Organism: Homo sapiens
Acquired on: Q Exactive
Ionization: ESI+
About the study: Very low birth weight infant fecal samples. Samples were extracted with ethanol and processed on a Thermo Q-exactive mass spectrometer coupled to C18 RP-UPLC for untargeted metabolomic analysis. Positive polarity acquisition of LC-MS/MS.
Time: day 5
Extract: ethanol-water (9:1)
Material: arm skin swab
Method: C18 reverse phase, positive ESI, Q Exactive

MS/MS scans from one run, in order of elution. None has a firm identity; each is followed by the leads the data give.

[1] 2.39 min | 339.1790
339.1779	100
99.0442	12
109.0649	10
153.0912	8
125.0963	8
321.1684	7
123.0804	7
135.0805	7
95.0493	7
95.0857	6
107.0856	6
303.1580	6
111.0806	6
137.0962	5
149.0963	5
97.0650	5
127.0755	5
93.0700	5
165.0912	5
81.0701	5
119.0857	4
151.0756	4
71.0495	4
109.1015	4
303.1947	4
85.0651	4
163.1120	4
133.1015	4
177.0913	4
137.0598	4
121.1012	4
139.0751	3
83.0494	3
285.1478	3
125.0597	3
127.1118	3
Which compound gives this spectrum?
Composition C18H27O6+; not identified further. This scan alone may not settle the call. (p = 0.92).
Peak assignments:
- 71.0495: C4H7O+
- 81.0701: C6H9+
- 83.0494: C5H7O+
- 85.0651: C5H9O+
- 93.0700: C7H9+
- 95.0493: C6H7O+
- 95.0857: C7H11+
- 97.0650: C6H9O+
- 99.0442: C5H7O2+
- 107.0856: C8H11+
- 109.0649: C7H9O+
- 109.1015: C8H13+
- 111.0806: C7H11O+
- 119.0857: C9H11+
- 125.0597: C7H9O2+
- 125.0963: C8H13O+
- 127.0755: C7H11O2+
- 127.1118: C8H15O+
- 133.1015: C10H13+
- 135.0805: C9H11O+
- 137.0598: C8H9O2+
- 137.0962: C9H13O+
- 139.0751: C8H11O2+
- 149.0963: C10H13O+
- 151.0756: C9H11O2+
- 153.0912: C9H13O2+
- 163.1120: C11H15O+
- 165.0912: C10H13O2+
- 177.0913: C11H13O2+
- 285.1478: C18H21O3+
- 303.1580: C18H23O4+
- 321.1684: C18H25O5+
- 339.1779: C18H27O6+ (precursor)

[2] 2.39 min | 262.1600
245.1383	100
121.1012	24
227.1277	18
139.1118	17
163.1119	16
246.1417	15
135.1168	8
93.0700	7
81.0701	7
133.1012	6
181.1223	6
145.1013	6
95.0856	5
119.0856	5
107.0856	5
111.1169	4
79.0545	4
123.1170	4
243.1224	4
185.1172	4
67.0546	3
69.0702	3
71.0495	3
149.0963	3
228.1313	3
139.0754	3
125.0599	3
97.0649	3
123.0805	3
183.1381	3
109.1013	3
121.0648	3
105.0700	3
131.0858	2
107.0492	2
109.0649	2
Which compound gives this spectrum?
By mass alone: 95.0856 C7H11+, 81.0701 C6H9+.

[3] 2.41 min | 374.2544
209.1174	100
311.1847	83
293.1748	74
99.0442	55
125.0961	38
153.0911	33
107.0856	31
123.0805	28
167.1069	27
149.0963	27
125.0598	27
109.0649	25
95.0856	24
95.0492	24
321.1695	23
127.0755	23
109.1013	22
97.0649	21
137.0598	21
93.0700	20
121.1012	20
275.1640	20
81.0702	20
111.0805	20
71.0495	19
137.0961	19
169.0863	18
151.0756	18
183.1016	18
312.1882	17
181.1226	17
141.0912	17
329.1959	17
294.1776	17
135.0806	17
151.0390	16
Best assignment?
C19H36NO6+; most likely C19H32O6 as [M+NH4]+. No structure assigned. (p = 0.86).
Peak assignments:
- 71.0495: C4H7O+
- 81.0702: C6H9+
- 93.0700: C7H9+
- 95.0492: C6H7O+
- 95.0856: C7H11+
- 97.0649: C6H9O+
- 99.0442: C5H7O2+
- 107.0856: C8H11+
- 109.0649: C7H9O+
- 109.1013: C8H13+
- 111.0805: C7H11O+
- 125.0598: C7H9O2+
- 125.0961: C8H13O+
- 127.0755: C7H11O2+
- 135.0806: C9H11O+
- 137.0598: C8H9O2+
- 137.0961: C9H13O+
- 141.0912: C8H13O2+
- 149.0963: C10H13O+
- 151.0390: C8H7O3+
- 151.0756: C9H11O2+
- 153.0911: C9H13O2+
- 167.1069: C10H15O2+
- 169.0863: C9H13O3+
- 181.1226: C11H17O2+
- 183.1016: C10H15O3+
- 275.1640: C17H23O3+
- 293.1748: C17H25O4+
- 311.1847: C17H27O5+
- 329.1959: C17H29O6+

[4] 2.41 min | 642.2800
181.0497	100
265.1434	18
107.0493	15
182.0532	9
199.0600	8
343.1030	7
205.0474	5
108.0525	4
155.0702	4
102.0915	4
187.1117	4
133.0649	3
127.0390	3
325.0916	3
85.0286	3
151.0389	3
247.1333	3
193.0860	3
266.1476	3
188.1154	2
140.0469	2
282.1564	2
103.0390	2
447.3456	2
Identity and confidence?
C30H44NO14+; most likely C30H40O14 as [M+NH4]+. No structure assigned. This scan alone may not settle the call. (p = 0.77).
Peak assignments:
- 107.0493: C7H7O+
- 181.0497: C9H9O4+
- 199.0600: C9H11O5+
- 265.1434: C15H21O4+
- 343.1030: C15H19O9+
Candidates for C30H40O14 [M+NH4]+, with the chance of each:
- 40% COc1cc(C(=O)OCC2OC(OC3CC4(C)COC(C)(C3)C4(O)C=CC(C)=CC(=O)O)C(O)C(O)C2O)cc(OC)c1O
- 60% other

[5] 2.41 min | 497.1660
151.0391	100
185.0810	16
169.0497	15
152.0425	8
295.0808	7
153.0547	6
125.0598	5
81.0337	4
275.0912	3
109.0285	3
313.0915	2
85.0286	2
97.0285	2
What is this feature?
Tentatively COc1cc(C(=O)OCC2OC(Oc3cc(OC)c(OC)c(OC)c3)C(O)C(O)C2O)ccc1O or a related isomer (C23H28O12, [M+H]+). (p = 0.53).
Peak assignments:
- 125.0598: C7H9O2+
- 151.0391: C8H7O3+
- 153.0547: C8H9O3+
- 169.0497: C8H9O4+
- 185.0810: C9H13O4+
- 295.0808: C14H15O7+
Candidates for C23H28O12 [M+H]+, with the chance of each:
- 53% COc1cc(C(=O)OCC2OC(Oc3cc(OC)c(OC)c(OC)c3)C(O)C(O)C2O)ccc1O
- 47% other

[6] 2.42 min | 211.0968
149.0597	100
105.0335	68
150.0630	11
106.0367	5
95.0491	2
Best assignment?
Tentatively 2-(2-Hydroxyethoxy)ethyl benzoate, O=C(OCCOCCO)c1ccccc1 or a related isomer (C11H14O4, [M+H]+). (p = 0.52).
Peak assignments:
- 105.0335: C7H5O+
- 149.0597: C9H9O2+
Candidates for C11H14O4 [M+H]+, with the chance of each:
- 44% 2-(2-Hydroxyethoxy)ethyl benzoate, O=C(OCCOCCO)c1ccccc1
- 56% other

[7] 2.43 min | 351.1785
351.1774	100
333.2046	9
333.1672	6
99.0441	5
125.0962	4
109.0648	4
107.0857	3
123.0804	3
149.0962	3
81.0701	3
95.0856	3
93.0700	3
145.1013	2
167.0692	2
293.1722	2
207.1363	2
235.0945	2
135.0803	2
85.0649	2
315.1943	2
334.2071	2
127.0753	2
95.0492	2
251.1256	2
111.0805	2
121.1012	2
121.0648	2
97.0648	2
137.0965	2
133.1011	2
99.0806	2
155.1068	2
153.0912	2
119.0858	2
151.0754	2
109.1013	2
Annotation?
C17H28NaO6+; most likely C17H28O6 as [M+Na]+. No structure assigned. (p = 0.80).
Peak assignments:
- 81.0701: C6H9+
- 85.0649: C5H9O+
- 93.0700: C7H9+
- 95.0492: C6H7O+
- 95.0856: C7H11+
- 97.0648: C6H9O+
- 99.0441: C5H7O2+
- 99.0806: C6H11O+
- 107.0857: C8H11+
- 109.0648: C7H9O+
- 109.1013: C8H13+
- 111.0805: C7H11O+
- 119.0858: C9H11+
- 121.0648: C8H9O+
- 125.0962: C8H13O+
- 127.0753: C7H11O2+
- 133.1011: C10H13+
- 135.0803: C9H11O+
- 137.0965: C9H13O+
- 145.1013: C11H13+
- 149.0962: C10H13O+
- 151.0754: C9H11O2+
- 153.0912: C9H13O2+
- 155.1068: C9H15O2+
- 207.1363: C11H20NaO2+
- 235.0945: C11H16NaO4+
- 251.1256: C12H20NaO4+
- 293.1722: C15H26NaO4+
- 333.1672: C17H26NaO5+
- 351.1774: C17H28NaO6+ (precursor)

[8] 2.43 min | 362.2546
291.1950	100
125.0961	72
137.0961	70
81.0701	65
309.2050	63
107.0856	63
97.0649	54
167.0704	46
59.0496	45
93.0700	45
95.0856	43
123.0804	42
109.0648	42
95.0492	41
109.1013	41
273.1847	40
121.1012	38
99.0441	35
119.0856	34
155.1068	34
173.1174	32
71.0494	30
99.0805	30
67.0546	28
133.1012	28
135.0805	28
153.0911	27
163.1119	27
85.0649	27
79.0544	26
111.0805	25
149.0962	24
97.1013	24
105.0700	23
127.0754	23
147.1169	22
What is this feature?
Tentatively delta14-9-PhytoF, CCC(O)C=CC(O)C1CC(O)C(CCCCCCCC(=O)O)O1 or a related isomer (C18H32O6, [M+NH4]+). (p = 0.56).
Peak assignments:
- 59.0496: C3H7O+
- 67.0546: C5H7+
- 71.0494: C4H7O+
- 79.0544: C6H7+
- 81.0701: C6H9+
- 85.0649: C5H9O+
- 93.0700: C7H9+
- 95.0492: C6H7O+
- 95.0856: C7H11+
- 97.0649: C6H9O+
- 97.1013: C7H13+
- 99.0441: C5H7O2+
- 99.0805: C6H11O+
- 105.0700: C8H9+
- 107.0856: C8H11+
- 109.0648: C7H9O+
- 109.1013: C8H13+
- 111.0805: C7H11O+
- 119.0856: C9H11+
- 125.0961: C8H13O+
- 127.0754: C7H11O2+
- 133.1012: C10H13+
- 135.0805: C9H11O+
- 137.0961: C9H13O+
- 147.1169: C11H15+
- 149.0962: C10H13O+
- 153.0911: C9H13O2+
- 155.1068: C9H15O2+
- 163.1119: C11H15O+
- 167.0704: C9H11O3+
- 173.1174: C9H17O3+
- 273.1847: C18H25O2+
- 291.1950: C18H27O3+
- 309.2050: C18H29O4+
Candidates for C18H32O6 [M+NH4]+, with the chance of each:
- 8% delta14-9-PhytoF, CCC(O)C=CC(O)C1CC(O)C(CCCCCCCC(=O)O)O1
- 4% FA 18:2+4O, CCC(O)C1CC(O)C(C=CC(O)CCCCCCCC(=O)O)O1
- 3% delta10-13-PhytoF, CCC1OC(C(O)C=CC(O)CCCCCCCC(=O)O)CC1O
- 85% other
